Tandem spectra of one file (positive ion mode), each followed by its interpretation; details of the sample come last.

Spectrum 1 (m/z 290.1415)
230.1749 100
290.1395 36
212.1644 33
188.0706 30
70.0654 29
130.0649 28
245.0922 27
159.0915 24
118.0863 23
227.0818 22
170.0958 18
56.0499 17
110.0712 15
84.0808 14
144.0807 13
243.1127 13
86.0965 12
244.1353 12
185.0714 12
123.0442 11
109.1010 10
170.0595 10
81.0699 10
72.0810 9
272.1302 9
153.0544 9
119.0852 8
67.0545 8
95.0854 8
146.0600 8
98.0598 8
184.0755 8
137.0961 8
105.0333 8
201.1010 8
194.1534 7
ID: Ion formula probably C16H21ClN3+. The call may need more than this one scan. RT 177 s.

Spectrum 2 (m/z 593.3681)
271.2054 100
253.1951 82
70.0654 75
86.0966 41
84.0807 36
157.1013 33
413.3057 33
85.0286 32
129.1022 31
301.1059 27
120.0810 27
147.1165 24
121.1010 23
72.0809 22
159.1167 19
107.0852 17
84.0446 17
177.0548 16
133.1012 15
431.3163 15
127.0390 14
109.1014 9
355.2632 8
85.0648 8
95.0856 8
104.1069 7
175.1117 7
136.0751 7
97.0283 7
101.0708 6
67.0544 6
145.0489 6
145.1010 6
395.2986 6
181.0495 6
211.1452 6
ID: Precursor loses C6H10O5 to 431.3163, C6H12O6 to 413.3057. Small ions: 159.1167 C12H15+, 157.1013 C12H13+, 147.1165 C11H15+, 145.1010 C11H13+, 133.1012 C10H13+, 129.1022 C6H13N2O+, 127.0390 C6H7O3+, 121.1010 C9H13+, 120.0810 C8H10N+, 109.1014 C8H13+, 107.0852 C8H11+, 104.1069 C5H14NO+, 101.0708 C4H9N2O+, 97.0283 C5H5O2+, 95.0856 C7H11+, 86.0966 C5H12N+, 85.0648 C5H9O+, 85.0286 C4H5O2+, 84.0807 C5H10N+, 84.0446 C4H6NO+, 72.0809 C4H10N+, 70.0654 C4H8N+, 67.0544 C5H7+. Formula candidates: C34H49N4O5+ 0.09. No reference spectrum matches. RT 218 s.

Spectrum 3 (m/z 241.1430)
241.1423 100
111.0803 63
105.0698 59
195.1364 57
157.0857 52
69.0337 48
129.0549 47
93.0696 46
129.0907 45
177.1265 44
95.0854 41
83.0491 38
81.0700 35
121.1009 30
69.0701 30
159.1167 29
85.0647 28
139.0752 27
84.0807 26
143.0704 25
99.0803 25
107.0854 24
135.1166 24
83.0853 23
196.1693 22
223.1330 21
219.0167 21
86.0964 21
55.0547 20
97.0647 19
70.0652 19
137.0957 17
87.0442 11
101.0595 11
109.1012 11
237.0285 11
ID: Precursor loses H2O to 223.1330, CH2O2 + H2O to 177.1265, C5H8O4 to 109.1012, C6H10O4 to 95.0854. Small ions: 157.0857 C8H13O3+, 143.0704 C7H11O3+, 137.0957 C9H13O+, 135.1166 C10H15+, 129.0907 C7H13O2+, 129.0549 C6H9O3+, 121.1009 C9H13+, 111.0803 C7H11O+, 109.1012 C8H13+, 107.0854 C8H11+, 105.0698 C8H9+, 101.0595 C5H9O2+, 99.0803 C6H11O+, 97.0647 C6H9O+, 95.0854 C7H11+, 93.0696 C7H9+, 87.0442 C4H7O2+, 86.0964 C5H12N+, 85.0647 C5H9O+, 84.0807 C5H10N+, 83.0853 C6H11+, 83.0491 C5H7O+, 81.0700 C6H9+, 70.0652 C4H8N+, 69.0701 C5H9+, 69.0337 C4H5O+, 55.0547 C4H7+. No formula scored well. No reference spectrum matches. RT 189 s.

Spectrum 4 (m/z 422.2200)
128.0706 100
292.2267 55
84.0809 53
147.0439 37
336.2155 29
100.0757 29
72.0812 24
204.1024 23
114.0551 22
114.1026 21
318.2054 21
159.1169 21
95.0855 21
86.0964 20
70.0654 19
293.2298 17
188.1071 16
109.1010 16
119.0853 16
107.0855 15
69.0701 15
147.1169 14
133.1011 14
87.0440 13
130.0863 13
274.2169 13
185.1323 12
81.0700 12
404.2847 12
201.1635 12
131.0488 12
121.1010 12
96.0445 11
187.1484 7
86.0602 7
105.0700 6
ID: Small ions: 159.1169 C12H15+, 147.1169 C11H15+, 133.1011 C10H13+, 130.0863 C6H12NO2+, 128.0706 C6H10NO2+, 121.1010 C9H13+, 119.0853 C9H11+, 114.1026 C5H12N3+, 114.0551 C5H8NO2+, 109.1010 C8H13+, 107.0855 C8H11+, 105.0700 C8H9+, 100.0757 C5H10NO+, 96.0445 C5H6NO+, 95.0855 C7H11+, 87.0440 C4H7O2+, 86.0964 C5H12N+, 86.0602 C4H8NO+, 84.0809 C5H10N+, 81.0700 C6H9+, 72.0812 C4H10N+, 70.0654 C4H8N+, 69.0701 C5H9+. Formula candidates: C19H36NO7S+ 0.41. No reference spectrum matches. RT 207 s.

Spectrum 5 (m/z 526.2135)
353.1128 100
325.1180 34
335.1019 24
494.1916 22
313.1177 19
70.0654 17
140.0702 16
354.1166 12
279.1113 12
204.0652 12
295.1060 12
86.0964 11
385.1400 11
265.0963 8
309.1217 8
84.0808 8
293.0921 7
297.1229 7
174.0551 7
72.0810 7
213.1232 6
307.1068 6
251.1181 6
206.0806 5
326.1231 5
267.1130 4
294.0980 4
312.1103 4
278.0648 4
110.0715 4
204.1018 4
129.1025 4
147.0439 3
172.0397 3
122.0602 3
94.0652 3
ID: Small ions: 140.0702 C7H10NO2+, 86.0964 C5H12N+, 84.0808 C5H10N+, 72.0810 C4H10N+, 70.0654 C4H8N+. No formula scored well. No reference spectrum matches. RT 182 s.

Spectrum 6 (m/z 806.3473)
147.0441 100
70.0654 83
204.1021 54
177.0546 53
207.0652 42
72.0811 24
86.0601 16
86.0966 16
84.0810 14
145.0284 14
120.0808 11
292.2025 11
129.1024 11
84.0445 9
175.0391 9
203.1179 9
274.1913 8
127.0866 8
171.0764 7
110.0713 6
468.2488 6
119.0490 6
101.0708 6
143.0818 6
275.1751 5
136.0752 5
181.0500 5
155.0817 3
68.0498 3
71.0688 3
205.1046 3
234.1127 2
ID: Likely formula C42H51N3O13 ([M+H]+, ion C42H52N3O13+). RT 198 s.
Peak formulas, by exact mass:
468.2488 C26H34N3O5+
292.2025 C16H26N3O2+
275.1751 C16H23N2O2+
274.1913 C16H24N3O+
207.0652 C11H11O4+
204.1021 C12H14NO2+
203.1179 C12H15N2O+
181.0500 C9H9O4+
177.0546 C10H9O3+
175.0391 C10H7O3+
171.0764 C7H11N2O3+
147.0441 C9H7O2+
145.0284 C9H5O2+
143.0818 C6H11N2O2+
136.0752 C8H10NO+
129.1024 C6H13N2O+
127.0866 C6H11N2O+
120.0808 C8H10N+
119.0490 C8H7O+
110.0713 C5H8N3+
101.0708 C4H9N2O+
86.0966 C5H12N+
86.0601 C4H8NO+
84.0810 C5H10N+
84.0445 C4H6NO+
72.0811 C4H10N+
70.0654 C4H8N+

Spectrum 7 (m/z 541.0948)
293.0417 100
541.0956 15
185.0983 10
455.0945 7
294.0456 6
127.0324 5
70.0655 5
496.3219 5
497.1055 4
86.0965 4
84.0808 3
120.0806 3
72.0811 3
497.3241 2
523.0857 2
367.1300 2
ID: [M+Na]+ of C24H22O13; probably O=C(O)CC(=O)OCC1OC(Oc2cc(O)c3c(=O)cc(-c4ccc(O)cc4)oc3c2)C(O)C(O)C1O or a near isomer. RT 208 s.
Ranked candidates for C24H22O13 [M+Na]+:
O=C(O)CC(=O)OCC1OC(Oc2cc(O)c3c(=O)cc(-c4ccc(O)cc4)oc3c2)C(O)C(O)C1O (12%)
Malonylgenistin, O=C(O)CC(=O)OCC1OC(Oc2cc(O)c3c(=O)c(-c4ccc(O)cc4)coc3c2)C(O)C(O)C1O (6%)
other (82%)
Peak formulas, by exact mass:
541.0956 C24H22NaO13+ (precursor)
497.1055 C23H22NaO11+
455.0945 C21H20NaO10+
293.0417 C15H10NaO5+

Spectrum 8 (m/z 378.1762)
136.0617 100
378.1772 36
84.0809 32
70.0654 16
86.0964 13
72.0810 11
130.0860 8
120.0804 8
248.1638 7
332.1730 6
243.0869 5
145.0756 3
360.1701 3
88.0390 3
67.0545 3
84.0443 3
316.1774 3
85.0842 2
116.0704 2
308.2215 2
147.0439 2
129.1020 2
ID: Ion formula probably C17H24N5O5+. RT 170 s.
Ranked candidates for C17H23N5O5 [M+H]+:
O=C(Nc1ncnc2c1ncn2C1OC(CO)C(O)C1O)C1CCCCC1 (in silico) (12%)
other (88%)
Peak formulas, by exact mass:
378.1772 C17H24N5O5+ (precursor)
248.1638 C15H22NO2+
243.0869 C12H11N4O2+
136.0617 C5H6N5+
130.0860 C6H12NO2+
120.0804 C8H10N+
86.0964 C5H12N+
84.0809 C5H10N+
72.0810 C4H10N+
70.0654 C4H8N+

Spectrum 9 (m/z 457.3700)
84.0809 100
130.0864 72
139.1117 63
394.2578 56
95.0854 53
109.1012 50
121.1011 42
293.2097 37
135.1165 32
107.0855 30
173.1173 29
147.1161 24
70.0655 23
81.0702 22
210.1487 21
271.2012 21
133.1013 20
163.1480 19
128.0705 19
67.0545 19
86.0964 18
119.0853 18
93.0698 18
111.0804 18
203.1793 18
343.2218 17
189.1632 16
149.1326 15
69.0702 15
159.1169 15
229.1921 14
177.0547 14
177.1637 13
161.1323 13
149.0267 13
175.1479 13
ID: Small ions: 173.1173 C9H17O3+, 163.1480 C12H19+, 161.1323 C12H17+, 159.1169 C12H15+, 149.1326 C11H17+, 147.1161 C11H15+, 139.1117 C9H15O+, 135.1165 C10H15+, 133.1013 C10H13+, 130.0864 C6H12NO2+, 128.0705 C6H10NO2+, 121.1011 C9H13+, 119.0853 C9H11+, 111.0804 C7H11O+, 109.1012 C8H13+, 107.0855 C8H11+, 95.0854 C7H11+, 93.0698 C7H9+, 86.0964 C5H12N+, 84.0809 C5H10N+, 81.0702 C6H9+, 70.0655 C4H8N+, 69.0702 C5H9+, 67.0545 C5H7+. No formula scored well. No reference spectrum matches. RT 224 s.

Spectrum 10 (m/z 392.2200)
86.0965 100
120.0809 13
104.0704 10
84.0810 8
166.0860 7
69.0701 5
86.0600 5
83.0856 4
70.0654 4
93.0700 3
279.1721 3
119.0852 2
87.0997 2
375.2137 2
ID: Small ions: 120.0809 C8H10N+, 104.0704 C4H10NO2+, 86.0965 C5H12N+, 84.0810 C5H10N+, 69.0701 C5H9+. Formula candidates: C25H30NO3+ 0.13. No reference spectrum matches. RT 221 s.

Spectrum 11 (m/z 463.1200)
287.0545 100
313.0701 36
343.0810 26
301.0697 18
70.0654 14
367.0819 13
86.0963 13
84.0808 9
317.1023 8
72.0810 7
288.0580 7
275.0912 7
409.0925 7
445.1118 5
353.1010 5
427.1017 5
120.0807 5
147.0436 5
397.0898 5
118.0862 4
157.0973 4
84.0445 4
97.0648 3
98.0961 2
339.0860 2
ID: Small ions: 86.0963 C5H12N+, 84.0808 C5H10N+, 72.0810 C4H10N+, 70.0654 C4H8N+. No formula scored well. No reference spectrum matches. RT 186 s.

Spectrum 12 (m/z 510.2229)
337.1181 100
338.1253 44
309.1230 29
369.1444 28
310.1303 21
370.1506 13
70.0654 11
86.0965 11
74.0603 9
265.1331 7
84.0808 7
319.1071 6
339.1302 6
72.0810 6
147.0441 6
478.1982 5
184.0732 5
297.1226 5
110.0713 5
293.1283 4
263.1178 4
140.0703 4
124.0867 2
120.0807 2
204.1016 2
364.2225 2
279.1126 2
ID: Small ions: 86.0965 C5H12N+, 84.0808 C5H10N+, 74.0603 C3H8NO+, 72.0810 C4H10N+, 70.0654 C4H8N+. Formula candidates: C27H32N3O7+ 0.36. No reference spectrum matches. RT 197 s.

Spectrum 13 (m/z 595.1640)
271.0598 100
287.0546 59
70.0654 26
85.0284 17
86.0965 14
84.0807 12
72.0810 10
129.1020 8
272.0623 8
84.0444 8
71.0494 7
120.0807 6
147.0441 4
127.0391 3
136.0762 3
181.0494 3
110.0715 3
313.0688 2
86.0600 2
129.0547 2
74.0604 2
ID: Precursor loses C12H20O10 to 271.0598. Small ions: 129.1020 C6H13N2O+, 120.0807 C8H10N+, 86.0965 C5H12N+, 85.0284 C4H5O2+, 84.0807 C5H10N+, 84.0444 C4H6NO+, 72.0810 C4H10N+, 71.0494 C4H7O+, 70.0654 C4H8N+. Formula candidates: C21H32N4O14P+ 0.09. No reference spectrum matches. RT 184 s.

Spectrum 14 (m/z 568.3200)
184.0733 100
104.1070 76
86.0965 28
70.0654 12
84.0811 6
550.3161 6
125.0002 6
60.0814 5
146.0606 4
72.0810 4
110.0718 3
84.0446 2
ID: Small ions: 104.1070 C5H14NO+, 86.0965 C5H12N+, 84.0811 C5H10N+, 70.0654 C4H8N+. No formula scored well. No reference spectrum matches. RT 215 s.

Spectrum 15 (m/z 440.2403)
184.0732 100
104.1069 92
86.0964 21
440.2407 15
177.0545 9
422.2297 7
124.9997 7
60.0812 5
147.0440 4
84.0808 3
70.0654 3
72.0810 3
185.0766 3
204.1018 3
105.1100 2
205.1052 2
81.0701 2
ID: Tentatively the lipid PC 11:0 (C19H38NO8P, [M+H]+). RT 192 s.
Peak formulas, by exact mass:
440.2407 C19H39NO8P+ (precursor)
422.2297 C19H37NO7P+
184.0732 C5H15NO4P+
177.0545 C10H9O3+
124.9997 C2H6O4P+
104.1069 C5H14NO+
86.0964 C5H12N+
60.0812 C3H10N+

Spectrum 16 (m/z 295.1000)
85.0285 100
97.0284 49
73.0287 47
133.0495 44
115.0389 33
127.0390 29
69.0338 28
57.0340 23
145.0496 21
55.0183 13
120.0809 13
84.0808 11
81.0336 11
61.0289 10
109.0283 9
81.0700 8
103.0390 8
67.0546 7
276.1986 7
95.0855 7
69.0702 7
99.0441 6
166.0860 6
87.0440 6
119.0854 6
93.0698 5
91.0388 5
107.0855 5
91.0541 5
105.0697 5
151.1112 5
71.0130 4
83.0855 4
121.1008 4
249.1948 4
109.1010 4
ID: Small ions: 145.0496 C6H9O4+, 133.0495 C5H9O4+, 127.0390 C6H7O3+, 119.0854 C9H11+, 115.0389 C5H7O3+, 109.0283 C6H5O2+, 107.0855 C8H11+, 103.0390 C4H7O3+, 99.0441 C5H7O2+, 97.0284 C5H5O2+, 95.0855 C7H11+, 93.0698 C7H9+, 91.0388 C3H7O3+, 87.0440 C4H7O2+, 85.0285 C4H5O2+, 84.0808 C5H10N+, 81.0700 C6H9+, 81.0336 C5H5O+, 73.0287 C3H5O2+, 69.0702 C5H9+, 69.0338 C4H5O+, 67.0546 C5H7+, 61.0289 C2H5O2+, 57.0340 C3H5O+, 55.0183 C3H3O+. No formula scored well. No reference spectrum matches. RT 210 s.

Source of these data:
Source given for the study: C57BL/6N
MS platform: Q Exactive
Method: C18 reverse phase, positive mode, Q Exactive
Time: pre sleep deprivation
Extract: methanol-water (1:1)
Material: control food
Latitude and longitude as deposited: 42.06 N, 87.67 W
Dataset: ONR Primary - Stool
Tags: sleep, GNPS, ONR, Stool, Metabolomics
